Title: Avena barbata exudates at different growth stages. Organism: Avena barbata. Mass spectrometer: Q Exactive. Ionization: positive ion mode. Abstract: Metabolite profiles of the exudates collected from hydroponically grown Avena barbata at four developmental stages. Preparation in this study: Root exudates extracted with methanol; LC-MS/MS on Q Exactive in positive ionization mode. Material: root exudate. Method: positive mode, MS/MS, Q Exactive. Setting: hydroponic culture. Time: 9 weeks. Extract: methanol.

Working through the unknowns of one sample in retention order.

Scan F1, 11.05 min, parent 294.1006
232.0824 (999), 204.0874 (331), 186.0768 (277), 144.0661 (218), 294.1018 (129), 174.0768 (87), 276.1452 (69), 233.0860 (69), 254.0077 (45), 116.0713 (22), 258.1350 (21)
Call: Low-mass fragments fit 144.0661 C6H10NO3+.

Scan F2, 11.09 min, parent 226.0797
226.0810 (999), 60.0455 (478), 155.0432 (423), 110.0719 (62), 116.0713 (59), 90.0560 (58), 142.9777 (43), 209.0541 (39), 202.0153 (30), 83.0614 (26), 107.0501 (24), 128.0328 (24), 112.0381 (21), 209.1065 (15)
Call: Low-mass fragments fit 116.0713 C5H10NO2+, 90.0560 C3H8NO2+, 83.0614 C4H7N2+, 60.0455 C2H6NO+.

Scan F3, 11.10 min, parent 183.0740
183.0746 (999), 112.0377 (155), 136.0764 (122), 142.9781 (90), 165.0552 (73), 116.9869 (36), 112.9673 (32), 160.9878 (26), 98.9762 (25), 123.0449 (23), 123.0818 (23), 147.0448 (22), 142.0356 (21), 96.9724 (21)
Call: Low-mass fragments fit 123.0818 C8H11O+.

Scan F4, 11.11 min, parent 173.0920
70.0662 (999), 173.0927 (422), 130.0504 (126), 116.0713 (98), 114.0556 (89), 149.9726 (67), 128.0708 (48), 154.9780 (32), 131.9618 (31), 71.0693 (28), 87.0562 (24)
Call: Low-mass fragments fit 130.0504 C5H8NO3+, 116.0713 C5H10NO2+, 114.0556 C5H8NO2+, 70.0662 C4H8N+.

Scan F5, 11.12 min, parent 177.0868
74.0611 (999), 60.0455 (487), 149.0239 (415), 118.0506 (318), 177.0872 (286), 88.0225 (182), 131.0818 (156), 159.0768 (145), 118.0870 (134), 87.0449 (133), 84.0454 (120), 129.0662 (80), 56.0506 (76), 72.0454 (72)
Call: Low-mass fragments fit 159.0768 C6H11N2O3+, 131.0818 C5H11N2O2+, 129.0662 C5H9N2O2+, 118.0870 C5H12NO2+, 118.0506 C4H8NO3+, 87.0449 C4H7O2+, 84.0454 C4H6NO+, 74.0611 C3H8NO+, 72.0454 C3H6NO+, 60.0455 C2H6NO+, 56.0506 C3H6N+.

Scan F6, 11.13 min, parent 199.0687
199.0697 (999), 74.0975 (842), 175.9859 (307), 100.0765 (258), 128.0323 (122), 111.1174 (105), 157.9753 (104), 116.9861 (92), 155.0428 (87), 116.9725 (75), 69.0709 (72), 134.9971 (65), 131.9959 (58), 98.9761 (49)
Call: Low-mass fragments fit 100.0765 C5H10NO+, 74.0975 C4H12N+.

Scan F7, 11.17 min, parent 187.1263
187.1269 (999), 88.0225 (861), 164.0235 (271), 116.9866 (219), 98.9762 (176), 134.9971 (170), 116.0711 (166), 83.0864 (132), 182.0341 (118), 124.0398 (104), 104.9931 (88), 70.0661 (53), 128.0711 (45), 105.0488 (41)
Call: Low-mass fragments fit 83.0864 C6H11+, 70.0661 C4H8N+.

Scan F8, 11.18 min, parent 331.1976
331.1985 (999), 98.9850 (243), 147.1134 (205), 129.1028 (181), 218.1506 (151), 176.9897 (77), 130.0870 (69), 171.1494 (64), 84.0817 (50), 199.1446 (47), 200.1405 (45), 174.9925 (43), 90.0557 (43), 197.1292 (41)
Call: Low-mass fragments fit 147.1134 C6H15N2O2+, 130.0870 C6H12NO2+, 129.1028 C6H13N2O+, 90.0557 C3H8NO2+, 84.0817 C5H10N+.

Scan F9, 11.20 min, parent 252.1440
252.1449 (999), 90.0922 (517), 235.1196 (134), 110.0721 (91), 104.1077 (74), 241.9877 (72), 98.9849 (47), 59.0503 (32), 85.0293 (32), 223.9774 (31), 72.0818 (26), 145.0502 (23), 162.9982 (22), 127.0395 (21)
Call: Low-mass fragments fit 104.1077 C5H14NO+, 90.0922 C4H12NO+.

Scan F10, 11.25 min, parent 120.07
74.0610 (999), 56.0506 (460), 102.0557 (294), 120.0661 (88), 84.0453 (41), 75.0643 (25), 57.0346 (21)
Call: Not annotated.

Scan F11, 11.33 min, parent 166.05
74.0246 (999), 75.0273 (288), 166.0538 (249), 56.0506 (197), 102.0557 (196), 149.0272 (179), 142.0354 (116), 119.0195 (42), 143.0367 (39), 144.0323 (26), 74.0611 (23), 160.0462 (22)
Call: Low-mass fragments fit 102.0557 C4H8NO2+, 74.0246 C2H4NO2+.

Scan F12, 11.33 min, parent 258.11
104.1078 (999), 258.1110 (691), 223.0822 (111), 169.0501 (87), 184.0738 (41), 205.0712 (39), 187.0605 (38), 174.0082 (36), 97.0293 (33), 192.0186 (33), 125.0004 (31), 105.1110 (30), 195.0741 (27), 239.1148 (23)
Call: Low-mass fragments fit 104.1078 C5H14NO+. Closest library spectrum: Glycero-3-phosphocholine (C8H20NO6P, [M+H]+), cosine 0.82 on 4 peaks; too weak to name it.

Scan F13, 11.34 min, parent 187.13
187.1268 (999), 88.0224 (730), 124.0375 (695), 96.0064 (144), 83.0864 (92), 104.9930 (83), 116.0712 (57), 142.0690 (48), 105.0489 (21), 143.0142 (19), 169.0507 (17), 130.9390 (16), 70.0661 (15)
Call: No annotation.

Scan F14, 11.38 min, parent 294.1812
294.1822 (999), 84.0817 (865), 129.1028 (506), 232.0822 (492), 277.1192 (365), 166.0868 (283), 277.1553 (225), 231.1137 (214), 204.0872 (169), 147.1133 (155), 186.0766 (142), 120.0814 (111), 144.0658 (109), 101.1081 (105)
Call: Low-mass fragments fit 147.1133 C6H15N2O2+, 144.0658 C6H10NO3+, 129.1028 C6H13N2O+, 120.0814 C8H10N+, 101.1081 C5H13N2+, 84.0817 C5H10N+.

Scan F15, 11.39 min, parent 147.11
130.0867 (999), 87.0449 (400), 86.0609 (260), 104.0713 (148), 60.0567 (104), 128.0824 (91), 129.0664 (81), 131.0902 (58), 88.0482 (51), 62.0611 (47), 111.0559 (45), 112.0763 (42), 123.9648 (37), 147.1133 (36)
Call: No annotation.
